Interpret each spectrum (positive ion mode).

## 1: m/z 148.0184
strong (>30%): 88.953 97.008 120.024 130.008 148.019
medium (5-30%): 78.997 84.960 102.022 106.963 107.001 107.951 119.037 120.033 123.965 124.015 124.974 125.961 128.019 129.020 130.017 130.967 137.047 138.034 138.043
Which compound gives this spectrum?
Losses from the precursor: H2O to 130.008, CO to 120.024. No confident formula. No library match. RT 13 s.

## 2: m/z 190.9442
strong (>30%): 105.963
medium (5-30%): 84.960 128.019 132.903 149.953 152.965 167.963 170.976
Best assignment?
Likely inorganic or metal-containing ion. Confidence 0.80. RT 14 s.

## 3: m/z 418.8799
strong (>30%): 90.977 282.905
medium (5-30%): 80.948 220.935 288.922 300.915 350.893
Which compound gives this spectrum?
Likely inorganic or metal-containing ion. Confidence 0.80. RT 15 s.

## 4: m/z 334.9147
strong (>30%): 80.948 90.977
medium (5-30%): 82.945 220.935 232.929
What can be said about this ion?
Likely inorganic or metal-containing ion. Confidence 0.80. RT 16 s.

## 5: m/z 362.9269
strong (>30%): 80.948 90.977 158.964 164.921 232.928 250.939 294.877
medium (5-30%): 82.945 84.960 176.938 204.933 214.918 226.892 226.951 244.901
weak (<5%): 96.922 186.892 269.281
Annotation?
Likely inorganic or metal-containing ion. Confidence 0.80. RT 17 s.

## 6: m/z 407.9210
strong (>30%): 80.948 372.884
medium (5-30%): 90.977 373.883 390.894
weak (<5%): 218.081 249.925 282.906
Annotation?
Likely inorganic or metal-containing ion. Confidence 0.80. RT 17 s.

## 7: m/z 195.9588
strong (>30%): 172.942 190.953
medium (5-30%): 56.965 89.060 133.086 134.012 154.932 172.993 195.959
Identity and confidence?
Likely inorganic or metal-containing ion. Confidence 0.80. RT 19 s.

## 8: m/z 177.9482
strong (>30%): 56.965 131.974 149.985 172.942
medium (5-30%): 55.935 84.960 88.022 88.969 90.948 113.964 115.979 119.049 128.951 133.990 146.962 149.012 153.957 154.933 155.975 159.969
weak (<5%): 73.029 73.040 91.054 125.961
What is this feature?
Likely inorganic or metal-containing ion. Confidence 0.80. RT 21 s.

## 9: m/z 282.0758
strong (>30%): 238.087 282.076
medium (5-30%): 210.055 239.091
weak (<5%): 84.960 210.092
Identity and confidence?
C16H12NO4+; most likely C16H11NO4 as [M+H]+. No structure assigned. Confidence 0.82. RT 29 s.
Peak formulas, by exact mass: 210.055 C13H8NO2+ | 210.092 C14H12NO+ | 238.087 C15H12NO2+ | 282.076 C16H12NO4+ (precursor)

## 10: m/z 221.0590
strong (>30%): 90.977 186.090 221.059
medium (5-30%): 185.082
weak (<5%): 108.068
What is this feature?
C10H10ClN4+; most likely C10H9ClN4 as [M+H]+. No structure assigned. Confidence 0.87. RT 50 s.
Peak formulas, by exact mass: 185.082 C10H9N4+ | 186.090 C10H10N4+• | 221.059 C10H10ClN4+ (precursor)
Chance of each structure for C10H9ClN4 [M+H]+: 4-N-(6-chloropyridazin-3-yl)benzene-1,4-diamine, Nc1ccc(Nc2ccc(Cl)nn2)cc1: 0.07 | Nc1ccc(Nc2nccc(Cl)n2)cc1 (in silico): 0.06 | 4-N-(5-chloropyrimidin-2-yl)benzene-1,4-diamine, Nc1ccc(Nc2ncc(Cl)cn2)cc1: 0.06 | something else: 0.81

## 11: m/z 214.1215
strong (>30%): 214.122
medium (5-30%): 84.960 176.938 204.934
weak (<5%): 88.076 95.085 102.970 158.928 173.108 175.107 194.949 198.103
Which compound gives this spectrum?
By mass alone: 95.085 C7H11+, 88.076 C4H10NO+. No confident formula. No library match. RT 146 s.

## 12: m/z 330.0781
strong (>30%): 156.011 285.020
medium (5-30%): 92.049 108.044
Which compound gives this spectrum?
Losses from the precursor: C2H7N to 285.020. By mass alone: 92.049 C6H6N+. Ranked ion formulas (unconfirmed): C9H20N3O6S2+, score 0.13. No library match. RT 171 s.

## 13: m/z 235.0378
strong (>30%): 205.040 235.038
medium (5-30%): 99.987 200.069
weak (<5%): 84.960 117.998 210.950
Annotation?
Ion formula probably C10H8ClN4O+. This spectrum alone may not be enough to confirm it. RT 173 s.

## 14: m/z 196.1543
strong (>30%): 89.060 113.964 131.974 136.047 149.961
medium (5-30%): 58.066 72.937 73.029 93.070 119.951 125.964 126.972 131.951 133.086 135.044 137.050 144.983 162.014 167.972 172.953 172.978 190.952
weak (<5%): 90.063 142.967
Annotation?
C8H22NO4+; most likely C8H18O4 as [M+NH4]+. No structure assigned. Much of the strong signal is not assigned to this ion. RT 176 s.

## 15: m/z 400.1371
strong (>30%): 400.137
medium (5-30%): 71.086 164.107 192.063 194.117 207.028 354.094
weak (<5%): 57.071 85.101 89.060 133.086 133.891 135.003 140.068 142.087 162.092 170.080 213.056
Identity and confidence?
Ion formula probably C19H23NNaO7+. This ion alone may not settle the call. Confidence 0.67. RT 199 s.
Peak formulas, by exact mass: 57.071 C4H9+ | 71.086 C5H11+ | 85.101 C6H13+ | 89.060 C4H9O2+ | 133.086 C6H13O3+ | 140.068 C5H11NNaO2+ | 142.087 C7H12NO2+ | 162.092 C10H12NO+ | 164.107 C10H14NO+ | 170.080 C6H13NNaO3+ | 192.063 C8H11NNaO3+ | 194.117 C11H16NO2+ | 207.028 C8H8NaO5+ | 213.056 C13H9O3+ | 354.094 C17H17NNaO6+ | 400.137 C19H23NNaO7+ (precursor)

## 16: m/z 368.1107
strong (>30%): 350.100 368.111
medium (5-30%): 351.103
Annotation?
Ion formula probably C18H19NNaO6+. A better scan would help confirm this. Confidence 0.79. RT 221 s.
Peak formulas, by exact mass: 350.100 C18H17NNaO5+ | 368.111 C18H19NNaO6+ (precursor)

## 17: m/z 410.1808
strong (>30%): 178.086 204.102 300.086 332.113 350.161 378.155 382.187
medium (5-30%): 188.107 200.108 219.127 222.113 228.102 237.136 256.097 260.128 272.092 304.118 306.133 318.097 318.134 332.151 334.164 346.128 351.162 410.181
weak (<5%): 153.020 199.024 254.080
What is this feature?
C20H28NO8+; most likely C20H27NO8 as [M+H]+. No structure assigned. Confidence 0.84. RT 226 s.
Peak formulas, by exact mass: 178.086 C10H12NO2+ | 188.107 C12H14NO+ | 199.024 C8H7O6+ | 200.108 C13H14NO+ | 204.102 C12H14NO2+ | 222.113 C12H16NO3+ | 228.102 C14H14NO2+ | 237.136 C13H19NO3+• | 260.128 C15H18NO3+ | 300.086 C13H16O8+• | 304.118 C16H18NO5+ | 306.133 C16H20NO5+ | 318.134 C17H20NO5+ | 332.113 C17H18NO6+ | 332.151 C18H22NO5+ | 334.164 C18H24NO5+ | 346.128 C18H20NO6+ | 350.161 C18H24NO6+ | 378.155 C19H24NO7+ | 382.187 C19H28NO7+ | 410.181 C20H28NO8+ (precursor)

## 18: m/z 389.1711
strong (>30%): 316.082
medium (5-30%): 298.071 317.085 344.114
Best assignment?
Ion formula probably C20H25N2O6+. Confidence 0.55. RT 227 s.
Peak formulas, by exact mass: 316.082 C16H14NO6+ | 344.114 C18H18NO6+

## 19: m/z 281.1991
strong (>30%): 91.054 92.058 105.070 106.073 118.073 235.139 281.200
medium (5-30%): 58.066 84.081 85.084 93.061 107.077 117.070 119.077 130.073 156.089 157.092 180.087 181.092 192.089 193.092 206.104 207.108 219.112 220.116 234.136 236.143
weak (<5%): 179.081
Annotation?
By mass alone: 117.070 C9H9+, 105.070 C8H9+, 91.054 C7H7+, 84.081 C5H10N+, 58.066 C3H8N+. No confident formula. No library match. RT 262 s.
